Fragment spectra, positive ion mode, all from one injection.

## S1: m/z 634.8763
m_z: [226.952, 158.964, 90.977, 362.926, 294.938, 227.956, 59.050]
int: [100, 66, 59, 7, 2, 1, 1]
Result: Reads as inorganic or metal-containing ion. (p = 0.80). Eluted at 350 s.

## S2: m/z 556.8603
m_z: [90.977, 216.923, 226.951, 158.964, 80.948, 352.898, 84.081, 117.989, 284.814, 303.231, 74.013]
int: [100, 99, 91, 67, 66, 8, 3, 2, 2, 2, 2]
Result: Reads as inorganic or metal-containing ion. (p = 0.80). Eluted at 350 s.

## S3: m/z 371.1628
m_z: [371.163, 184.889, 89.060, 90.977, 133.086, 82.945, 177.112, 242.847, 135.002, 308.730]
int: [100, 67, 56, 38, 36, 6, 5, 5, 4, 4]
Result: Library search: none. Formula: undetermined. Low-mass fragments fit 133.086 C6H13O3+, 89.060 C4H9O2+. Often a marker: 133.086 (polyethylene glycol unit), 89.060 (polyethylene glycol unit); isomers are possible. Eluted at 350 s.

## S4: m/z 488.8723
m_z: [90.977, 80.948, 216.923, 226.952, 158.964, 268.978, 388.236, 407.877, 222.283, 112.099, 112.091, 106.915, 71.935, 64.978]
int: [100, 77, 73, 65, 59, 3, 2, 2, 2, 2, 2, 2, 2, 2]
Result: Reads as inorganic or metal-containing ion. (p = 0.80). Eluted at 352 s.

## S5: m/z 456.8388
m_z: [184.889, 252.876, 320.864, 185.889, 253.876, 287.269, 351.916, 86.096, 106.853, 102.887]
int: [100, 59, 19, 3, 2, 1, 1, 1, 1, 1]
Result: Reads as inorganic or metal-containing ion. (p = 0.80). Eluted at 353 s.

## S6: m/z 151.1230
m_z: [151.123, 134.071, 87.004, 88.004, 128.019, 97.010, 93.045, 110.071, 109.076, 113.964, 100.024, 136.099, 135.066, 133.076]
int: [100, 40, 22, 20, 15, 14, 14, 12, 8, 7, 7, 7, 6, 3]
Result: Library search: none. Formula: undetermined. Mass differences fit C3H6 to 109.076. Low-mass fragments fit 109.076 C6H9N2+, 93.045 C5H5N2+. Eluted at 353 s.

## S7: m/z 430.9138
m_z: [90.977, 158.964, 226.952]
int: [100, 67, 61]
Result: Likely salt cluster ion: C6H6O12Na7+. (p = 0.84). Eluted at 354 s.

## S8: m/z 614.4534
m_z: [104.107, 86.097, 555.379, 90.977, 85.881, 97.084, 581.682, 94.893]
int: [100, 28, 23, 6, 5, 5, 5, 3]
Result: A weak lead: LPC O-24:1, C32H66NO6P, [M+Na]+. (p = 0.60). Eluted at 355 s.
Peak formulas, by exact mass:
  86.097: C5H12N+
  104.107: C5H14NO+
  555.379: C29H57NaO6P+ (loss of C3H9N)

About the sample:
Instrument: Q Exactive
Study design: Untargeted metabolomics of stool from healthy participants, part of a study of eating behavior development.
Method: C18 RP-UHPLC, Q Exactive, positive mode
Run type: blank
Study: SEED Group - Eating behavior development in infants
